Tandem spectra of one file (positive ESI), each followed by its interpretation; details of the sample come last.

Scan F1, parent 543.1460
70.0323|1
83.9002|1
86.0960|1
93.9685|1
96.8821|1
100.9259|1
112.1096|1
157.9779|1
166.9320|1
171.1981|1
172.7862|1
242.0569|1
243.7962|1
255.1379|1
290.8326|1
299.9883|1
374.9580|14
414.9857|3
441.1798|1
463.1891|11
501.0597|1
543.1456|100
Losses from the precursor: SO3 to 463.1891. By mass alone: 86.0960 C5H12N+. Formula: undetermined. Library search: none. Eluted at 24.9 min.

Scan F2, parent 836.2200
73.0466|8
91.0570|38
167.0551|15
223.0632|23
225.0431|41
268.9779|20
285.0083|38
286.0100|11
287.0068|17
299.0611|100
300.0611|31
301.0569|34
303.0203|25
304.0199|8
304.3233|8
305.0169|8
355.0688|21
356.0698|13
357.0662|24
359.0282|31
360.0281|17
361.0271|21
Reads as siloxane background ion. Eluted at 23.5 min.

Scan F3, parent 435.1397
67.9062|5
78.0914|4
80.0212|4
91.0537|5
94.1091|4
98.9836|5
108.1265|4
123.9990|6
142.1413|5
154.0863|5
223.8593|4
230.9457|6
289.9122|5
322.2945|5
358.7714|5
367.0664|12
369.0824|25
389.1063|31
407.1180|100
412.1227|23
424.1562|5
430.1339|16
By mass alone: 154.0863 C8H12NO2+, 91.0537 C7H7+. Formula: undetermined. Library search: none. Eluted at 25.0 min.

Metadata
Source given for the study: environmental samples
Mass spectrometer: Q Exactive
Preparation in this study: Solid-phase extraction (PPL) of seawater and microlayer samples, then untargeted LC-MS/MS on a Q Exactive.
Setting: seaspray mesocosm
Material: dissolved organic matter
Extract: solid-phase extraction (PPL)
Study: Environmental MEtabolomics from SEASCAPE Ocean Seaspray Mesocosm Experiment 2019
